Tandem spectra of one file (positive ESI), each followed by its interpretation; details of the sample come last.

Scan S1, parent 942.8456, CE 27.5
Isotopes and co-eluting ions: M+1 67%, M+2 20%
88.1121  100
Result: Ion formula probably C60H112NO6+. Likely class: Glycerolipids. (p = 0.82). tR 23.9 min.

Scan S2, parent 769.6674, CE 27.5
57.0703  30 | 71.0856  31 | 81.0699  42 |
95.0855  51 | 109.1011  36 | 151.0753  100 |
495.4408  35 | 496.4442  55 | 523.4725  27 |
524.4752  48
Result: Small ions: 109.1011 C8H13+, 95.0855 C7H11+, 81.0699 C6H9+, 71.0856 C5H11+, 57.0703 C4H9+. The spectrum may be mixed. tR 24.0 min.

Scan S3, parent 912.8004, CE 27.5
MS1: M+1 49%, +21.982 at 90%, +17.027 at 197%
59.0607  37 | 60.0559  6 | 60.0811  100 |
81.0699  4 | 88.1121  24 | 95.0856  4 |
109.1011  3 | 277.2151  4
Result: Ion formula probably C58H106NO6+. (p = 0.56). tR 23.7 min.
Peak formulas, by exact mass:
  81.0699: C6H9+
  95.0856: C7H11+
  277.2151: C18H29O2+

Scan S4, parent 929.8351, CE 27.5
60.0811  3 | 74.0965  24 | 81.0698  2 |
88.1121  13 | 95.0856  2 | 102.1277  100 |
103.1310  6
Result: Ion formula probably C59H110NO6+. The selected precursor is its M+1 isotope peak. (p = 0.75) The spectrum may be mixed. tR 23.8 min.

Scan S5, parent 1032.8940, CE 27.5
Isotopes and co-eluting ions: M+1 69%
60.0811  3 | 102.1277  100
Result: Ion formula probably C67H118NO6+. (p = 0.56). tR 23.9 min.

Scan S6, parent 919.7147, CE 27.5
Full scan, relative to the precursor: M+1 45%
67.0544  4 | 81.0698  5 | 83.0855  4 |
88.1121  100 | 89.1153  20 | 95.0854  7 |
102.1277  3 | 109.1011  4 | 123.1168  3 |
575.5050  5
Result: Ion formula probably C57H100KO6+. This ion alone may not settle the call. Some main peaks are unassigned, so the spectrum may be mixed. tR 23.9 min.

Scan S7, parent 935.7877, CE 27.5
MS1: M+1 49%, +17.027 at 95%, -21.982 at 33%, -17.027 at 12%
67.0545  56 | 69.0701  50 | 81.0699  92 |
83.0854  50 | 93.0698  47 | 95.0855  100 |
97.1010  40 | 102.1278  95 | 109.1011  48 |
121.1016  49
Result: Ion formula probably C60H104NO6+. The selected precursor is its M+1 isotope peak. (p = 0.72). tR 23.8 min.

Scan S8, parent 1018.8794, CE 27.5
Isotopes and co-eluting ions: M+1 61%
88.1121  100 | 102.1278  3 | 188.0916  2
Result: Ion formula probably C66H116NO6+. (p = 0.53). tR 23.9 min.

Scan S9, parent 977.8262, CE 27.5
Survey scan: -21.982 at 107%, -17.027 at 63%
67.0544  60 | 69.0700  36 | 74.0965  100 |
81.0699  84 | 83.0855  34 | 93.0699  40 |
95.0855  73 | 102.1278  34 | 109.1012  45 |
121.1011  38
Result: Ion formula probably C62H109N2O6+. This ion alone may not settle the call. (p = 0.76). tR 23.9 min.
Peak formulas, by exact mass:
  67.0544: C5H7+
  69.0700: C5H9+
  74.0965: C4H12N+
  81.0699: C6H9+
  83.0855: C6H11+
  93.0699: C7H9+
  95.0855: C7H11+
  102.1278: C6H16N+
  109.1012: C8H13+
  121.1011: C9H13+

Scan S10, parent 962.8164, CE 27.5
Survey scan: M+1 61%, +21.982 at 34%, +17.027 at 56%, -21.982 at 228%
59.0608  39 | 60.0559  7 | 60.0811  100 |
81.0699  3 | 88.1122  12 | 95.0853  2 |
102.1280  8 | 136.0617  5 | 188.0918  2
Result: Ion formula probably C62H108NO6+. (p = 0.76). tR 23.8 min.

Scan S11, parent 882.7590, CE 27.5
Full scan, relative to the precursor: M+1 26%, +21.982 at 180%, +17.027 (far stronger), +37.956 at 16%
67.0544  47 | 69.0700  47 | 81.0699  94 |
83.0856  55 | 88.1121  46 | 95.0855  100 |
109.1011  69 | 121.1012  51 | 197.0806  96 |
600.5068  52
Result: Ion formula probably C57H101O6+. tR 23.9 min.

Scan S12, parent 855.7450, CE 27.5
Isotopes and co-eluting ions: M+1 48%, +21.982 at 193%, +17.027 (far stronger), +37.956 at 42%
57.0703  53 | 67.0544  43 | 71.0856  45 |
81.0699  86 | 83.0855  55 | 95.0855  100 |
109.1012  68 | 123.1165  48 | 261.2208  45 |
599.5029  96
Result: Likely formula C55H98O6 ([M+H]+, ion C55H99O6+). Likely class: Glycerolipids. A better scan would help confirm this. (p = 0.87). tR 23.9 min.
Peak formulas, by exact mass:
  57.0703: C4H9+
  67.0544: C5H7+
  71.0856: C5H11+
  81.0699: C6H9+
  83.0855: C6H11+
  95.0855: C7H11+
  109.1012: C8H13+
  123.1165: C9H15+
  261.2208: C18H29O+
  599.5029: C39H67O4+

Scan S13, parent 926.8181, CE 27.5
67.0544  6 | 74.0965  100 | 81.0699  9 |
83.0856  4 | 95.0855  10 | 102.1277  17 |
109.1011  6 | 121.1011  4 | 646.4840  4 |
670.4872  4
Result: Ion formula C59H108NO6+; adduct and structure open. Likely class: Glycerolipids. A better scan would help confirm this. (p = 0.93) The spectrum may be mixed. tR 23.7 min.
Peak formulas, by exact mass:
  67.0544: C5H7+
  81.0699: C6H9+
  83.0856: C6H11+
  95.0855: C7H11+
  109.1011: C8H13+
  121.1011: C9H13+

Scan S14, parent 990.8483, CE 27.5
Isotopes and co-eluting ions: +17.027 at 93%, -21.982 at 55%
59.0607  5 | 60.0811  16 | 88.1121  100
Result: Small ions: 88.1121 C5H14N+, 60.0811 C3H10N+. tR 23.8 min.

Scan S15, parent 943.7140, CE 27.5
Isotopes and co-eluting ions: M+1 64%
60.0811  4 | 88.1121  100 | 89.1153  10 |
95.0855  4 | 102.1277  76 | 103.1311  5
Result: Ion formula C59H100KO6+; adduct and structure open. This ion alone may not settle the call. Some main peaks are unassigned, so the spectrum may be mixed. tR 23.8 min.

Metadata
Mass spectrometer: Thermo Q Exactive Orbitrap
This injection: run type: pooled QC; method: positive mode; treatment: High Fat Diet; genotype: WT; chromatography: Reversed phase; Imtakt Cadenza CD-C18 (150 x 2.1mm, 3um); sample source: Heart
Study: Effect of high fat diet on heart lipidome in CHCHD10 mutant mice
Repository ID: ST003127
